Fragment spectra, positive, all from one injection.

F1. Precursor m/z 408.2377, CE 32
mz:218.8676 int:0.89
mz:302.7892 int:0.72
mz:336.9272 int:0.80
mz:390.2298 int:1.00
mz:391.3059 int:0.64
Tentative composition C22H34NO6+. RT = 8.5 min

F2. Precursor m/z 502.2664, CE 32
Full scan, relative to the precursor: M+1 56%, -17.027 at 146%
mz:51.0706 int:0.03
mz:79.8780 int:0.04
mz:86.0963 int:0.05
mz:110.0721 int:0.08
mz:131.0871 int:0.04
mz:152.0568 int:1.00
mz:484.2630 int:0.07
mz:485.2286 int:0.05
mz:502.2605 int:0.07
Tentative composition C25H36N5O6+. Estimated probability 0.66. RT = 8.5 min.
Assigned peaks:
  86.0963 C5H12N+
  110.0721 C5H8N3+
  152.0568 C5H6N5O+
  502.2605 C25H36N5O6+ (precursor)
Candidates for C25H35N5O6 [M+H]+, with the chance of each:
  0.12 O=C(CCCC=CCC1C(=O)CC(O)C1C=CC(O)CCCCCO)Nc1nc2[nH]cnc2c(=O)[nH]1 (in silico)
  0.88 something else

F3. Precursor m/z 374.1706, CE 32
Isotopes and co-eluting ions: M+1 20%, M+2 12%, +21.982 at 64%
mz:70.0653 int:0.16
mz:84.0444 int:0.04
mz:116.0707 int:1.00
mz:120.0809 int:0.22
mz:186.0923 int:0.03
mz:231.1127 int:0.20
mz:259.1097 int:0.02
Tentatively O=C1CCC(C(=O)NC(Cc2ccccc2)C(=O)N2CCCC2C(=O)O)N1 or a related isomer (C19H23N3O5, [M+H]+). Estimated probability 0.62. RT = 8.5 min.
Assigned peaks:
  70.0653 C4H8N+
  84.0444 C4H6NO+
  116.0707 C5H10NO2+
  120.0809 C8H10N+
  231.1127 C13H15N2O2+
Candidates, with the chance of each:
  0.62 O=C1CCC(C(=O)NC(Cc2ccccc2)C(=O)N2CCCC2C(=O)O)N1 as [M+H]+
  0.08 Glu-Phe-Pro, NC(CCC(=O)O)C(=O)NC(Cc1ccccc1)C(=O)N1CCCC1C(=O)O as [M+H-H2O]+
  0.30 something else

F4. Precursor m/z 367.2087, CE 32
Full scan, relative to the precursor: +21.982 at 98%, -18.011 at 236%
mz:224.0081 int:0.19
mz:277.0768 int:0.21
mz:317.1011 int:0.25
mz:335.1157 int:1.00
Ion formula C18H32NaO6+; adduct and structure open. This scan alone may not settle the call. RT = 8.5 min

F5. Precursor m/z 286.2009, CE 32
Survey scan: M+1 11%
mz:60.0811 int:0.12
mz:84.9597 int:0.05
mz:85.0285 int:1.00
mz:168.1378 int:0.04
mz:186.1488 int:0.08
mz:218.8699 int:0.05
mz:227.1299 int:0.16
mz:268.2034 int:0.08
Candidate ion formulas, none certain: C15H28NO4+, score 0.68. If C15H28NO4+: main product ions: 186.1488 C10H20NO2+, 168.1378 C10H18NO+, 85.0285 C4H5O2+, 60.0811 C3H10N+. RT = 8.5 min

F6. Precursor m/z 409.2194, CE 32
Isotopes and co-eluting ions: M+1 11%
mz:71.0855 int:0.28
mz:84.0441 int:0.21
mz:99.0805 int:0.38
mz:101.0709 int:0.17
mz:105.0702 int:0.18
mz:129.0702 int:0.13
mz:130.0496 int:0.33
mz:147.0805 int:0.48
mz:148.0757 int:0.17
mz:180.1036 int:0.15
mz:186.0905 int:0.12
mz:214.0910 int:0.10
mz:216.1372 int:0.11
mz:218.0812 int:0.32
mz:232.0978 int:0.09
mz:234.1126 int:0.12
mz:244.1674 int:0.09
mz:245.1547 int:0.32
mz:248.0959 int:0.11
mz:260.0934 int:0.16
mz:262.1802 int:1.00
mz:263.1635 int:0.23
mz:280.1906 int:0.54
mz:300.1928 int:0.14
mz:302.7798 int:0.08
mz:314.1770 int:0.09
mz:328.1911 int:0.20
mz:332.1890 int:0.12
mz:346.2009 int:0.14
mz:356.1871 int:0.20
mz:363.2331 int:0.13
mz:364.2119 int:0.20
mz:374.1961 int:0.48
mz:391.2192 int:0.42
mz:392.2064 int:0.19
Small ions: 130.0496 C5H8NO3+, 129.0702 C10H9+, 105.0702 C8H9+, 101.0709 C4H9N2O+, 99.0805 C6H11O+, 84.0441 C4H6NO+, 71.0855 C5H11+. Often a marker: 84.0441 (glutamate or glutamine fragment); isomers are possible. RT = 8.5 min

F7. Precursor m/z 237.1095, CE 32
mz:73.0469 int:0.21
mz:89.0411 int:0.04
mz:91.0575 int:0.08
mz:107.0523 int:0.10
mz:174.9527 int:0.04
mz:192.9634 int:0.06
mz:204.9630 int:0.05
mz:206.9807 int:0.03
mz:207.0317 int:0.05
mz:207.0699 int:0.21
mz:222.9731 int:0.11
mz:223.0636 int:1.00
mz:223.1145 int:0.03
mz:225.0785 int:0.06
Reads as siloxane background ion. Estimated probability 0.95. The spectrum may be mixed. RT = 8.5 min

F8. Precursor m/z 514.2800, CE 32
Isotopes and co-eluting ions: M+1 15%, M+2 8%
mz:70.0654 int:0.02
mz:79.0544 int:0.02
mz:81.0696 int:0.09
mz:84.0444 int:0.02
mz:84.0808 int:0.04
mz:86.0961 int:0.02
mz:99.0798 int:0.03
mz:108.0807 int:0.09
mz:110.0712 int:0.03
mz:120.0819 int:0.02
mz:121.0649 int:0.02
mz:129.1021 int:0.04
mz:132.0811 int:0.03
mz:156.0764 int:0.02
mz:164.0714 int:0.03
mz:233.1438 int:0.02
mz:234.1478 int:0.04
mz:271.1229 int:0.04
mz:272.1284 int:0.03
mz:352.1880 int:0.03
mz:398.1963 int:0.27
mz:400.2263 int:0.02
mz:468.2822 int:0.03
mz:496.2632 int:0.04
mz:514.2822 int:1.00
Tentative composition C29H40NO7+. Estimated probability 0.81. RT = 8.5 min.
Assigned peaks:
  70.0654 C4H8N+
  79.0544 C6H7+
  81.0696 C6H9+
  84.0444 C4H6NO+
  84.0808 C5H10N+
  86.0961 C5H12N+
  99.0798 C6H11O+
  108.0807 C7H10N+
  120.0819 C8H10N+
  121.0649 C8H9O+
  132.0811 C9H10N+
  164.0714 C9H10NO2+
  272.1284 C16H18NO3+
  352.1880 C19H28O6+•
  398.1963 C23H28NO5+
  400.2263 C27H30NO2+
  514.2822 C29H40NO7+ (precursor)

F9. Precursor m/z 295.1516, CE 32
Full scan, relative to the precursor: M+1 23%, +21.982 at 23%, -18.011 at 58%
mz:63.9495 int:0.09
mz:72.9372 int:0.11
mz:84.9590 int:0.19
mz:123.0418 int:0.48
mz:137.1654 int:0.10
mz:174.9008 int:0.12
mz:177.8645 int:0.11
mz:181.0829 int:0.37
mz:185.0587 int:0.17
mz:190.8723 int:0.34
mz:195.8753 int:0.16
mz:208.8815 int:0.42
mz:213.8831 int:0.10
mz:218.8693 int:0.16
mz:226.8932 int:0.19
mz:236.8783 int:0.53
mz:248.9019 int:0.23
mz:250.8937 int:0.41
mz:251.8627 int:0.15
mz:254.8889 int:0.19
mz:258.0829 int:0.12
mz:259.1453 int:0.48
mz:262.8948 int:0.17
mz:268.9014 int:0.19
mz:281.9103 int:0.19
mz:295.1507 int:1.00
Reads as inorganic or metal-containing ion. This scan alone may not settle the call. Estimated probability 0.78. RT = 8.5 min

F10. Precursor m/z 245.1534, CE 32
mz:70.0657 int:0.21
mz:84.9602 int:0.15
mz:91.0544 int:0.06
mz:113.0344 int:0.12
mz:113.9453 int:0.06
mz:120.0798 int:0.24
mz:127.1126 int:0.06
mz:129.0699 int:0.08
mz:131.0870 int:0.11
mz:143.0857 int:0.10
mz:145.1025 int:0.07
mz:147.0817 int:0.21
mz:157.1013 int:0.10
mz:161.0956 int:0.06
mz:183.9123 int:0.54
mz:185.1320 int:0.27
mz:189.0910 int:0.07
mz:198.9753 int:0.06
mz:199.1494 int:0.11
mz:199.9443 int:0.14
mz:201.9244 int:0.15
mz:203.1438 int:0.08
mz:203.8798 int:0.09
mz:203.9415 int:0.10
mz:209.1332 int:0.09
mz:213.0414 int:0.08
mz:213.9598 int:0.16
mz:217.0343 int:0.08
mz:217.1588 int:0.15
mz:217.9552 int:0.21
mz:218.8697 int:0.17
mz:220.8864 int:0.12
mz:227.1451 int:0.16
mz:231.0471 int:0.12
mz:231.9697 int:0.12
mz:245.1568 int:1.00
Precursor loses C2H4O2 to 185.1320. Small ions: 157.1013 C12H13+, 143.0857 C11H11+, 129.0699 C10H9+, 91.0544 C7H7+, 70.0657 C4H8N+. Often a marker: 70.0657 (proline immonium); isomers are possible. The spectrum may be mixed. RT = 8.5 min

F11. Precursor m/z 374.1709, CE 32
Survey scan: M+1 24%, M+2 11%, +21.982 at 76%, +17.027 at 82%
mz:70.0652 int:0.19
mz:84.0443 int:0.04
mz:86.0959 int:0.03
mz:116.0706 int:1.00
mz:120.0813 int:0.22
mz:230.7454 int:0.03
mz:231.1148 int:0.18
Tentatively O=C1CCC(C(=O)NC(Cc2ccccc2)C(=O)N2CCCC2C(=O)O)N1 or a related isomer (C19H23N3O5, [M+H]+). Estimated probability 0.62. RT = 8.6 min.
Assigned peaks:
  70.0652 C4H8N+
  116.0706 C5H10NO2+
  120.0813 C8H10N+
Candidates, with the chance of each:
  0.62 O=C1CCC(C(=O)NC(Cc2ccccc2)C(=O)N2CCCC2C(=O)O)N1 as [M+H]+
  0.08 Glu-Phe-Pro, NC(CCC(=O)O)C(=O)NC(Cc1ccccc1)C(=O)N1CCCC1C(=O)O as [M+H-H2O]+
  0.30 something else

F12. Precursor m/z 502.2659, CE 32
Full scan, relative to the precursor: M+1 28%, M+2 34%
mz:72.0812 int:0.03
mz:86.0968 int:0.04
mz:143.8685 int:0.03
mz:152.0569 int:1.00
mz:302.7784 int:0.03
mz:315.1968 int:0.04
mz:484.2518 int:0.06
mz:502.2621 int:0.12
Tentative composition C25H36N5O6+. Estimated probability 0.66. RT = 8.6 min.
Assigned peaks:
  152.0569 C5H6N5O+
  502.2621 C25H36N5O6+ (precursor)
Candidates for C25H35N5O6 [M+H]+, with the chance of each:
  0.12 O=C(CCCC=CCC1C(=O)CC(O)C1C=CC(O)CCCCCO)Nc1nc2[nH]cnc2c(=O)[nH]1 (in silico)
  0.88 something else

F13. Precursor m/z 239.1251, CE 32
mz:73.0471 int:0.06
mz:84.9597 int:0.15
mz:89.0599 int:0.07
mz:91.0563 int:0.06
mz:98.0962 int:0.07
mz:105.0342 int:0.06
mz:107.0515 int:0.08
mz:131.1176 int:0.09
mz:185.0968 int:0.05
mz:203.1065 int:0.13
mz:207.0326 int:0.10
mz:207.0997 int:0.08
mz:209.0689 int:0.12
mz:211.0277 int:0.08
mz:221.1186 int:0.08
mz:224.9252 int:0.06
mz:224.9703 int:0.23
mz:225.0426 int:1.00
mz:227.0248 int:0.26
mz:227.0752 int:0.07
Reads as siloxane background ion. This scan alone may not settle the call. Estimated probability 0.93. The spectrum may be mixed. RT = 8.6 min

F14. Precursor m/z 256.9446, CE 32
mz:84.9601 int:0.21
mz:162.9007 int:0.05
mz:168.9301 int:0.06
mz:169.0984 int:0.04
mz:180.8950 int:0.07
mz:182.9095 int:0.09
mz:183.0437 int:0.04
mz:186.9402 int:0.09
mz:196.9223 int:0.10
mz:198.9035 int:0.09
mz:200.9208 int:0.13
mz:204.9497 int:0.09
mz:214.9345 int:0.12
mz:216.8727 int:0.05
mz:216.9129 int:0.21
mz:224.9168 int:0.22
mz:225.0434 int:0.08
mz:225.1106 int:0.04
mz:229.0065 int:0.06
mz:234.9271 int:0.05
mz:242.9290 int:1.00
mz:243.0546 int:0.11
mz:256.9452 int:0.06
Reads as inorganic or metal-containing ion. Estimated probability 0.80. The spectrum may be mixed. RT = 8.6 min

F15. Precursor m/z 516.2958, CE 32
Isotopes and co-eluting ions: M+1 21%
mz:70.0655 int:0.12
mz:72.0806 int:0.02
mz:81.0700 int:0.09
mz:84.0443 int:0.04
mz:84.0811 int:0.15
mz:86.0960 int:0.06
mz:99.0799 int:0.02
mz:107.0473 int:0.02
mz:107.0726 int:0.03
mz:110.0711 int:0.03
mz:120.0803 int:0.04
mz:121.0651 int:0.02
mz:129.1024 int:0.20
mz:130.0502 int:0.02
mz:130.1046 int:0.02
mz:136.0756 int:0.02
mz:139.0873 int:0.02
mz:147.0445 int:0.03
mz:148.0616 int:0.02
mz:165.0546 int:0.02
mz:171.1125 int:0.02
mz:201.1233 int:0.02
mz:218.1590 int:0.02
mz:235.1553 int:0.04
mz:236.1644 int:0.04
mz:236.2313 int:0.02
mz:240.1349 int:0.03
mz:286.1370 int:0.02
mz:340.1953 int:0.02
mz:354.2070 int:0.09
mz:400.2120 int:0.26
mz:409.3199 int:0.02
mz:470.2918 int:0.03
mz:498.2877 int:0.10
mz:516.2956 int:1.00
Likely formula C29H41NO7 ([M+H]+, ion C29H42NO7+). This scan alone may not settle the call. Estimated probability 0.73. RT = 8.6 min.
Assigned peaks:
  70.0655 C4H8N+
  72.0806 C4H10N+
  81.0700 C6H9+
  84.0443 C4H6NO+
  84.0811 C5H10N+
  86.0960 C5H12N+
  99.0799 C6H11O+
  107.0726 C7H9N+•
  120.0803 C8H10N+
  121.0651 C8H9O+
  130.0502 C5H8NO3+
  136.0756 C8H10NO+
  147.0445 C9H7O2+
  165.0546 C9H9O3+
  236.1644 C14H22NO2+
  240.1349 C13H20O4+•
  354.2070 C22H28NO3+
  400.2120 C23H30NO5+
  470.2918 C28H40NO5+
  516.2956 C29H42NO7+ (precursor)

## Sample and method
Acquired on: Thermo Q Exactive HF-X Orbitrap
Preparation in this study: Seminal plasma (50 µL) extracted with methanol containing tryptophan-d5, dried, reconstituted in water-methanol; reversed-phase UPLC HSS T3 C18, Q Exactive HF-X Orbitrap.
Run type: pooled QC
Run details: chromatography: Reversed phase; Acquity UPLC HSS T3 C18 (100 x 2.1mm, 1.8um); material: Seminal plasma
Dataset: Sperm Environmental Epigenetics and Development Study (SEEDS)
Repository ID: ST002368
